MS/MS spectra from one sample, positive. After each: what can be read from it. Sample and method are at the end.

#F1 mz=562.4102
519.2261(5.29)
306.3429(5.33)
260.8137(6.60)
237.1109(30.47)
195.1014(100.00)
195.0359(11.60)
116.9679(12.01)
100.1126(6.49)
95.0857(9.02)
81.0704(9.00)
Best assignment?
By mass alone: 100.1126 C6H14N+, 95.0857 C7H11+, 81.0704 C6H9+. RT = 9.5 min

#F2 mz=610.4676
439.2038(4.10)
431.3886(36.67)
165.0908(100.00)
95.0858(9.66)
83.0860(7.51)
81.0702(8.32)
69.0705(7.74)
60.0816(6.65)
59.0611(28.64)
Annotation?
Likely formula C35H60O7 ([M+NH4]+, ion C35H64NO7+). Likely class: Prenol lipids. (p = 0.80). RT = 9.7 min.
Possible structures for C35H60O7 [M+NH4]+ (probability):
Cc1c(C)c2c(c(C)c1OC1OC(CO)C(O)C(O)C1O)CCC(C)(CCCC(C)CCCC(C)CCCC(C)C)O2: 39%
Cc1c(C)c2c(c(C)c1OC1OC(C(O)CO)C(O)C1O)CCC(C)(CCCC(C)CCCC(C)CCCC(C)C)O2: 10%
Cc1c(C)c2c(c(C)c1OC(=O)OCC(CO)(CO)CO)CCC(C)(CCCC(C)CCCC(C)CCCC(C)C)O2: 10%
Cc1c(C)c2c(c(C)c1OC(=O)OCC(O)C(C)(O)CO)CCC(C)(CCCC(C)CCCC(C)CCCC(C)C)O2: 5%
CCCCCCCCCCCCCCCCC1(C)CCc2c(C)c(OC3OC(CO)C(O)C(O)C3O)c(C)c(C)c2O1: 4%
none of these: 32%
Peak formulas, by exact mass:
431.3886 = C29H51O2+
165.0908 = C10H13O2+
95.0858 = C7H11+
83.0860 = C6H11+
81.0702 = C6H9+
69.0705 = C5H9+

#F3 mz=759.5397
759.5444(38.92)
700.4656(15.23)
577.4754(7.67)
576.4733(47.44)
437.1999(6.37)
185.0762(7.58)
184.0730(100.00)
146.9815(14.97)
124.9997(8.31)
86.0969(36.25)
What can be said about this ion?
Ion formula probably C42H77N2NaO6P+. (p = 0.77). RT = 10.1 min.
Peak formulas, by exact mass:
759.5444 = C42H77N2NaO6P+ (precursor)
86.0969 = C5H12N+

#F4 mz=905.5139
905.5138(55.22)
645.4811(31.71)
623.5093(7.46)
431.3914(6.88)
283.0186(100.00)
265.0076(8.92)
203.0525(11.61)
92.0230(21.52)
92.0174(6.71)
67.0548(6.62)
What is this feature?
Ion formula C47H79NaO13P+; adduct and structure open. RT = 10.5 min

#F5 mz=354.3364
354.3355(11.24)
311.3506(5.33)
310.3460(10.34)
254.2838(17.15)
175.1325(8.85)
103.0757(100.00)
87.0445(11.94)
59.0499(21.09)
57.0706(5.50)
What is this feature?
Ion formula probably C22H44NO2+. (p = 0.78). RT = 10.9 min.
Peak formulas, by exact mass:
354.3355 = C22H44NO2+ (precursor)
103.0757 = C5H11O2+
87.0445 = C4H7O2+
59.0499 = C3H7O+
57.0706 = C4H9+

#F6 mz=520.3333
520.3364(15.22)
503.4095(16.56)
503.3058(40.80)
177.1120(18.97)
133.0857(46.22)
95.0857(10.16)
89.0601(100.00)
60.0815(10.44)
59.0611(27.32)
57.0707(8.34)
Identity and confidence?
Likely undecaethylene glycol, OCCOCCOCCOCCOCCOCCOCCOCCOCCOCCOCCO (C22H46O12, [M+NH4]+). (p = 0.81). RT = 10.9 min.
Possible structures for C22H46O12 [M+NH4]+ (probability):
undecaethylene glycol, OCCOCCOCCOCCOCCOCCOCCOCCOCCOCCOCCO: 81%
none of these: 19%
Peak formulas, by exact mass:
520.3364 = C22H50NO12+ (precursor)
177.1120 = C8H17O4+ (*CCOCCOCCOCCO)
133.0857 = C6H13O3+ (*CCOCCOCCO)
95.0857 = C7H11+
89.0601 = C4H9O2+ (*CCOCCO)
57.0707 = C4H9+

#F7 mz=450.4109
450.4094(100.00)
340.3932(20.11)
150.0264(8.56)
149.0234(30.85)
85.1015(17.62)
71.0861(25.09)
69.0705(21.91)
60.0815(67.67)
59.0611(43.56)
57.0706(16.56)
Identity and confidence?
By mass alone: 149.0234 C8H5O3+, 85.1015 C6H13+, 71.0861 C5H11+, 69.0705 C5H9+. RT = 11.3 min

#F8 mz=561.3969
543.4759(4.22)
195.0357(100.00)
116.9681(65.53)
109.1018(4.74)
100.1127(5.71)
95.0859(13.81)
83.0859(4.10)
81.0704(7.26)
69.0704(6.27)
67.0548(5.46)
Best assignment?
By mass alone: 100.1127 C6H14N+, 95.0859 C7H11+, 81.0704 C6H9+, 69.0704 C5H9+, 67.0548 C5H7+. RT = 12.2 min

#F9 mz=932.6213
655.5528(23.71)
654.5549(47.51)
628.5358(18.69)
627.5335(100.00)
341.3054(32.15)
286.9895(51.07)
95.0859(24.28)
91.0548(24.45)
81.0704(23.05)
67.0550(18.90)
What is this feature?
By mass alone: 95.0859 C7H11+, 91.0548 C7H7+, 81.0704 C6H9+. RT = 13.6 min

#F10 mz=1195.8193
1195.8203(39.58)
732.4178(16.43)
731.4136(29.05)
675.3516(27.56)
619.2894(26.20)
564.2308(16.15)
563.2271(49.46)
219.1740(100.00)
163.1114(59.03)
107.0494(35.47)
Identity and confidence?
By mass alone: 107.0494 C7H7O+. RT = 14.0 min

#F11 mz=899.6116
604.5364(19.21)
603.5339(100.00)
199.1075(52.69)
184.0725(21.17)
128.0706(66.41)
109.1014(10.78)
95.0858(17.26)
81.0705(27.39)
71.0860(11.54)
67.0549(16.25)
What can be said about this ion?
By mass alone: 128.0706 C6H10NO2+, 109.1014 C8H13+, 95.0858 C7H11+, 81.0705 C6H9+, 71.0860 C5H11+, 67.0549 C5H7+. RT = 14.4 min

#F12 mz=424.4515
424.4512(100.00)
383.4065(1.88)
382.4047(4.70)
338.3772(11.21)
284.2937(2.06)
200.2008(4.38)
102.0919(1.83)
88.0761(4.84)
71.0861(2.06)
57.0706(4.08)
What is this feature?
Likely formula C28H57NO ([M+H]+, ion C28H58NO+). A better scan would help confirm this. (p = 0.78). RT = 14.5 min.
Possible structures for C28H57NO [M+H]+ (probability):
N-decyloctadecanamide, CCCCCCCCCCCCCCCCCC(=O)NCCCCCCCCCC: 15%
N-hexadecyldodecanamide, CCCCCCCCCCCCCCCCNC(=O)CCCCCCCCCCC: 8%
N-decyl-16-methylheptadecanamide, CCCCCCCCCCNC(=O)CCCCCCCCCCCCCCC(C)C: 4%
N-dodecylhexadecanamide, CCCCCCCCCCCCCCCC(=O)NCCCCCCCCCCCC: 4%
none of these: 69%
Peak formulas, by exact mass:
424.4512 = C28H58NO+ (precursor)
382.4047 = C25H52NO+ (C3H6 lost)
200.2008 = C12H26NO+
102.0919 = C5H12NO+
88.0761 = C4H10NO+
71.0861 = C5H11+
57.0706 = C4H9+

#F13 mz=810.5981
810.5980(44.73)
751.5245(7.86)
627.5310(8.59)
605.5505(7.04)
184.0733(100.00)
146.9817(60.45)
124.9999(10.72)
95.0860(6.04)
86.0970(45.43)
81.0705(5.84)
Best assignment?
Likely formula C46H84NO8P ([M+H]+, ion C46H85NO8P+). Likely class: Glycerophospholipids. A better scan would help confirm this. (p = 0.87). RT = 15.3 min.
Peak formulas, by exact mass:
810.5980 = C46H85NO8P+ (precursor)
605.5505 = C39H73O4+
184.0733 = C5H15NO4P+
124.9999 = C2H6O4P+
95.0860 = C7H11+
86.0970 = C5H12N+
81.0705 = C6H9+

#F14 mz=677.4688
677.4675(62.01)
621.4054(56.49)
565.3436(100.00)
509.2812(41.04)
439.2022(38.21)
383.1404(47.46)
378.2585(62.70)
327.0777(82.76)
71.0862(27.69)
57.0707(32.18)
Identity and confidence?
By mass alone: 71.0862 C5H11+. RT = 15.6 min

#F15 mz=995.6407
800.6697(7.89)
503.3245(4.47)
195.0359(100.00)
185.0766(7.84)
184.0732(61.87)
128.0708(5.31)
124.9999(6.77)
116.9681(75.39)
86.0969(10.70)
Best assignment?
By mass alone: 128.0708 C6H10NO2+, 86.0969 C5H12N+. RT = 15.7 min

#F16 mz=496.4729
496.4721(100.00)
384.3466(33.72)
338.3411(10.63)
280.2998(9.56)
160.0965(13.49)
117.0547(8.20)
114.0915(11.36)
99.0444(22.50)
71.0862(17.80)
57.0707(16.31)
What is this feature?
By mass alone: 117.0547 C5H9O3+, 114.0915 C6H12NO+, 99.0444 C5H7O2+, 71.0862 C5H11+. RT = 15.8 min

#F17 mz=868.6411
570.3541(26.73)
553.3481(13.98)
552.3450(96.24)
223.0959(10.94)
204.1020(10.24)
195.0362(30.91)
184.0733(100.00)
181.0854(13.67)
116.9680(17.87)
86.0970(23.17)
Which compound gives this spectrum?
By mass alone: 86.0970 C5H12N+. RT = 16.2 min

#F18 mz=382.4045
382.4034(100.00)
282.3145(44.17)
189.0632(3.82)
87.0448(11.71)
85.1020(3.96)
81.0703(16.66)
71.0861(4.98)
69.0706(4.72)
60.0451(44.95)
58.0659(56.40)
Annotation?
Ion formula C25H52NO+; adduct and structure open. A better scan would help confirm this. (p = 0.91). RT = 16.3 min.
Possible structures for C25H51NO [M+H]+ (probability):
N-methyl-N-octadecylcyclohexanamine oxide, CCCCCCCCCCCCCCCCCC[N+](C)([O-])C1CCCCC1: 21%
none of these: 79%
Peak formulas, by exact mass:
382.4034 = C25H52NO+ (precursor)
85.1020 = C6H13+
81.0703 = C6H9+
71.0861 = C5H11+
69.0706 = C5H9+
60.0451 = C2H6NO+
58.0659 = C3H8N+

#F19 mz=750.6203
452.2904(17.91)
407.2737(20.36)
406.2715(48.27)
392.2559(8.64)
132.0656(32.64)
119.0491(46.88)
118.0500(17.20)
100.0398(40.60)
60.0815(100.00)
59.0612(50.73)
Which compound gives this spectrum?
By mass alone: 132.0656 C5H10NO3+, 119.0491 C8H7O+, 118.0500 C4H8NO3+, 100.0398 C4H6NO2+. RT = 16.4 min

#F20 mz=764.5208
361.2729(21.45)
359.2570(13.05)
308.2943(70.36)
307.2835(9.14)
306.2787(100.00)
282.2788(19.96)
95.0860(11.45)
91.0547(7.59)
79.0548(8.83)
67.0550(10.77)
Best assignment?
Ion formula probably C43H75NO8P+. RT = 16.6 min

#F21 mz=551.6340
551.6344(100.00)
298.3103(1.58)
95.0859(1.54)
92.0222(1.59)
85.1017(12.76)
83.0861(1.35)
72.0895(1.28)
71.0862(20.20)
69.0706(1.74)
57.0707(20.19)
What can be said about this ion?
By mass alone: 95.0859 C7H11+, 85.1017 C6H13+, 83.0861 C6H11+. RT = 17.1 min

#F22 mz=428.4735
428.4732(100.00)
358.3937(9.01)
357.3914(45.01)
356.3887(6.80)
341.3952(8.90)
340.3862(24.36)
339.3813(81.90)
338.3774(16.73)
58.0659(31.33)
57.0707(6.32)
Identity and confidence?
Unknown. RT = 17.8 min

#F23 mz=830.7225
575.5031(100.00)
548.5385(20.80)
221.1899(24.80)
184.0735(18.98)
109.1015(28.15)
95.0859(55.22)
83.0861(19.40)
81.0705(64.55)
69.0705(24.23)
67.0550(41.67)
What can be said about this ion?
Ion formula C52H96NO6+; adduct and structure open. (p = 0.99). RT = 18.0 min.
Peak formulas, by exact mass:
221.1899 = C15H25O+
184.0735 = C9H12O4+•
109.1015 = C8H13+
95.0859 = C7H11+
83.0861 = C6H11+
81.0705 = C6H9+
69.0705 = C5H9+
67.0550 = C5H7+

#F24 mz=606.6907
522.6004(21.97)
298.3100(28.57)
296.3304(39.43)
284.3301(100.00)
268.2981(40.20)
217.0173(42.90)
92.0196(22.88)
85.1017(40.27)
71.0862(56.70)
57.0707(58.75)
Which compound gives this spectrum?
Ion formula C42H88N+; adduct and structure open. RT = 18.0 min

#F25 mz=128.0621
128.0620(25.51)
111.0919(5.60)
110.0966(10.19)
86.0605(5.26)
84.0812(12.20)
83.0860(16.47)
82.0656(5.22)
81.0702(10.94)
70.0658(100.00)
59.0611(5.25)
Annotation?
Not annotated. RT = 18.0 min

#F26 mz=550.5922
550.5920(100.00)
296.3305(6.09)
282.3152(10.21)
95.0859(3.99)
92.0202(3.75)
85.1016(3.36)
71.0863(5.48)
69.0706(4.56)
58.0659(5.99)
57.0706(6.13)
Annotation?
Ion formula C37H76NO+; adduct and structure open. (p = 0.92). RT = 18.8 min.
Peak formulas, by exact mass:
550.5920 = C37H76NO+ (precursor)
95.0859 = C7H11+
85.1016 = C6H13+
71.0863 = C5H11+
69.0706 = C5H9+
58.0659 = C3H8N+
57.0706 = C4H9+

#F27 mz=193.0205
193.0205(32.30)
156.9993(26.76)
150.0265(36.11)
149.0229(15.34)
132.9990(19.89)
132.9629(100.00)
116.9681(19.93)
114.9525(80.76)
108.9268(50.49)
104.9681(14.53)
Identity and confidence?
Neutral losses: 2 H2O to 156.9993, C2H4O2 to 132.9990. RT = 20.8 min

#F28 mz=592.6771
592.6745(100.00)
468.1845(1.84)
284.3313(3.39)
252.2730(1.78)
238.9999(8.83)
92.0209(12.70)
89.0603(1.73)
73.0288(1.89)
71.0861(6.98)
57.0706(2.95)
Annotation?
Ion formula probably C41H86N+. A better scan would help confirm this. RT = 21.3 min

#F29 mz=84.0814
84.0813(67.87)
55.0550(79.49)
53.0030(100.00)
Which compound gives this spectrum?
Ion formula probably C5H10N+. RT = 23.1 min

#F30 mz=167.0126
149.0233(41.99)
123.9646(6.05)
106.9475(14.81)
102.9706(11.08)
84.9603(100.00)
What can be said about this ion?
Reads as inorganic or metal-containing ion. (p = 0.80). RT = 24.6 min

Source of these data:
Organism: Homo sapiens
MS platform: Q-Exactive MS
Study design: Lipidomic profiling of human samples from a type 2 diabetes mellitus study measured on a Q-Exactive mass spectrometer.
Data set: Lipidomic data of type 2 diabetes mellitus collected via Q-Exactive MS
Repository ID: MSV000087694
